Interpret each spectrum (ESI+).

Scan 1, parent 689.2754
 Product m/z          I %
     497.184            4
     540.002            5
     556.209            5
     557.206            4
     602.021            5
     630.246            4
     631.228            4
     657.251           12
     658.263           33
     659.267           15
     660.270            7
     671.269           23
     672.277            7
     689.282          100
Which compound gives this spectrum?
Precursor loses H2O to 671.269, CH4O to 657.251. Formula: undetermined. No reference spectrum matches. RT = 349 s

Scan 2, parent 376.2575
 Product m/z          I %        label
     126.054            6   C6H8NO2+
     208.144           11 C11H18N3O+ (C10H16O2 lost)
     209.128           29 C11H17N2O2+ (C10H17NO lost)
     218.128           13 C12H16N3O+ (C9H18O2 lost)
     219.113            7 C12H15N2O2+ (C9H19NO lost)
     274.193            3
     275.175           20 C16H23N2O2+ (C5H11NO lost)
     292.201           32 C16H26N3O2+ (C5H8O lost)
     293.189           20
     302.185           43 C17H24N3O2+ (C4H10O lost)
     303.189            7
     343.223            4
     358.250            3 C21H32N3O2+ (H2O lost)
     376.258          100 C21H34N3O3+ (precursor)
What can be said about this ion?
Tentatively CC(C)(C)C(=O)Nc1cc(NC(=O)C(C)(C)C)cc(NC(=O)C(C)(C)C)c1 or a related isomer (C21H33N3O3, [M+H]+). Likely class: Benzene and substituted derivatives. RT = 356 s.
Candidates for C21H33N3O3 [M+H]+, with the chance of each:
  41% CC(C)(C)C(=O)Nc1cc(NC(=O)C(C)(C)C)cc(NC(=O)C(C)(C)C)c1
  59% not listed

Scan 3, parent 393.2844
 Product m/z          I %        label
     209.128           10 C11H17N2O2+ (C10H20N2O lost)
     292.202           11 C16H26N3O2+ (C5H11NO lost)
     293.187           11 C16H25N2O3+ (C5H12N2 lost)
     302.184           10
     303.185            3
     376.259          100 C21H34N3O3+ (NH3 lost)
     377.262           25
     378.271            4
Best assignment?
Tentatively CC(C)(C)C(=O)Nc1cc(NC(=O)C(C)(C)C)cc(NC(=O)C(C)(C)C)c1 or a related isomer (C21H33N3O3, [M+NH4]+). RT = 356 s.
Candidates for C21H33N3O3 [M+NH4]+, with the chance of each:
  39% CC(C)(C)C(=O)Nc1cc(NC(=O)C(C)(C)C)cc(NC(=O)C(C)(C)C)c1
  5% N-[3,5-bis(2-methylbutanoylamino)phenyl]-2-methylbutanamide, CCC(C)C(=O)Nc1cc(NC(=O)C(C)CC)cc(NC(=O)C(C)CC)c1
  56% not listed

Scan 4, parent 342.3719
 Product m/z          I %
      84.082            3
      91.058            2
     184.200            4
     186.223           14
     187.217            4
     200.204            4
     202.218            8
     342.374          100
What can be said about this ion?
Composition C22H48NO+; not identified further. A better scan would help confirm this. RT = 357 s

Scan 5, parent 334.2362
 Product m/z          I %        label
      86.097           10    C5H12N+
     119.084            3
     123.045           54    C7H7O2+
     124.044            5
     133.101            3    C10H13+
     145.094            4
     149.062            4
     179.007            3
     189.168            4
     201.158            4
     218.153            5 C14H20NO+ (C6H12O2 lost)
     218.866            3
     331.215            5
     334.238          100 C20H32NO3+ (precursor)
What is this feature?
C20H32NO3+; most likely C20H31NO3 as [M+H]+. No structure assigned. RT = 371 s.
Candidates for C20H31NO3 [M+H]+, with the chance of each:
  15% O=C(CCCCCCCCc1ccc(O)c(O)c1)N1CCCCC1 (in silico)
  3% CCCCN1CCC2CCCCC2(O)C1Cc1ccc(O)c(O)c1
  82% not listed

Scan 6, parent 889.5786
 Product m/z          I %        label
     177.126            3
     183.135            5
     269.189            3
     295.207            8
     331.228           22  C21H31O3+
     427.278           18
     428.287            7
     437.181            5  C22H29O9+
     437.200            6
     445.295          100  C27H41O5+
     446.299           43
     447.298            9
     448.225            3
     448.259            8
Best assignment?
Best ion formula, uncertain: C54H81O10+. RT = 374 s

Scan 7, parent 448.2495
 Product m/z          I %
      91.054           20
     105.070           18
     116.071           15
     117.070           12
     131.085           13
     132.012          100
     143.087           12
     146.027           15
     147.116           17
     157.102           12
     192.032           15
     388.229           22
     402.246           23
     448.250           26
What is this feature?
Precursor loses CH2O2 to 402.246, C2H4O2 to 388.229. Small ions: 147.116 C11H15+, 131.085 C10H11+, 117.070 C9H9+, 116.071 C5H10NO2+, 105.070 C8H9+, 91.054 C7H7+. Formula: undetermined. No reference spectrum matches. RT = 383 s

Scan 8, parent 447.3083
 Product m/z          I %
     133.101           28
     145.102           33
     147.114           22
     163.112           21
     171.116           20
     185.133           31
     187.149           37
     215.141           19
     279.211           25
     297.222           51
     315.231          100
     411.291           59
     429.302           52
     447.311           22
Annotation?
Small ions: 171.116 C13H15+, 163.112 C11H15O+, 133.101 C10H13+. Formula: undetermined. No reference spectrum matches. RT = 394 s

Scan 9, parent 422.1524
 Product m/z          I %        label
     242.109            7 C14H13FN3+ (C6H12O4S lost)
     256.122           10 C15H15FN3+ (C5H10O4S lost)
     257.132            7
     270.140          100 C16H17FN3+ (C4H8O4S lost)
     271.144           21
     282.136            3
     284.156           29 C17H19FN3+ (C3H6O4S lost)
     285.160            6
     300.117            3
     342.161            7
     343.168            4
     344.175            9 C19H23FN3O2+ (CH2O2S lost)
     422.155           31 C20H25FN3O4S+ (precursor)
Annotation?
Tentatively CC(C)c1nc(N(C)S(C)(=O)=O)nc(-c2ccc(F)cc2)c1C=CC1OCCO1 or a related isomer (C20H24FN3O4S, [M+H]+). RT = 398 s

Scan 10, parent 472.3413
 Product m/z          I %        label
     147.118           12
     165.091           16  C10H13O2+
     178.053           12
     178.124           12
     196.060           28  C9H10NO4+
     219.137           14  C14H19O2+
     255.212          100
     256.214           11
     365.281           22 C26H37O+ (C3H9NO3 lost)
     394.310           28 C27H40NO+ (C2H6O3 lost)
     412.321           61 C27H42NO2+ (C2H4O2 lost)
     413.328           18
     454.337           20
     472.337           18 C29H46NO4+ (precursor)
What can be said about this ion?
Composition C29H46NO4+; not identified further. RT = 402 s

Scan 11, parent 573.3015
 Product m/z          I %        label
      98.984            5     H4O4P+
     155.010           16   C3H8O5P+
     173.020            3
     239.238            3
     313.274          100  C19H37O3+
     314.277           23
Best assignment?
Likely the lipid LPI 16:0 (C25H49O12P, [M+H]+). RT = 412 s

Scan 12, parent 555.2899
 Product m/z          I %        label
      98.980           13
     109.102           11
     155.010          100   C3H8O5P+
     170.107            6
     180.105            7
     181.107            5   C7H17O5+
     207.101            5  C12H15O3+
     215.109            5
     221.223            5
     239.233           15
     313.273           40  C19H37O3+
     317.030            5
     317.068            6
     337.249            6 C17H38O4P+
What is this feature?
Likely the lipid LPI 16:0 (C25H49O12P, [M+H-H2O]+). A better scan would help confirm this. RT = 412 s

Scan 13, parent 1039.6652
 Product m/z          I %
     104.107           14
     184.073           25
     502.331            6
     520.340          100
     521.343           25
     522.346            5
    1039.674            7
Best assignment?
Best ion formula, uncertain: C52H101N2O14P2+. A better scan would help confirm this. Much of the strong signal is not assigned to this ion. RT = 415 s

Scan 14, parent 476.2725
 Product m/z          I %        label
     120.965            6
     165.092           13
     176.994            6
     195.003           17 C3H9NaO6P+
     308.942            7
     313.275           57 C19H37O3+ (C2H7NNaO4P lost)
     314.276           12
     353.263            8
     415.221            9 C19H37NaO6P+ (C2H7NO lost)
     433.233          100 C19H39NaO7P+ (C2H5N lost)
     434.235           22
     449.196           10
     473.322           13
     474.330            8
Annotation?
Tentatively the lipid LPE 16:0 (C21H44NO7P, [M+Na]+). RT = 424 s

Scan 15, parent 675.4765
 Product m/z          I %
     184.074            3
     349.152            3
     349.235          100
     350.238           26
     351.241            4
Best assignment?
Best ion formula, uncertain: C38H68NaO8+. RT = 429 s

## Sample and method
Sample origin: Homo sapiens and Solanum lycopersicum mixture
Acquired on: maXis
Preparation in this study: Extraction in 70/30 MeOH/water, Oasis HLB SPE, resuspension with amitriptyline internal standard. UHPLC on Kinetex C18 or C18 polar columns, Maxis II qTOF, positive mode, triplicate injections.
Extract: 70/30 methanol/water, SPE Oasis HLB
Material: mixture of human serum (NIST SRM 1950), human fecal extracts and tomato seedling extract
Serum percent: 25
Dataset: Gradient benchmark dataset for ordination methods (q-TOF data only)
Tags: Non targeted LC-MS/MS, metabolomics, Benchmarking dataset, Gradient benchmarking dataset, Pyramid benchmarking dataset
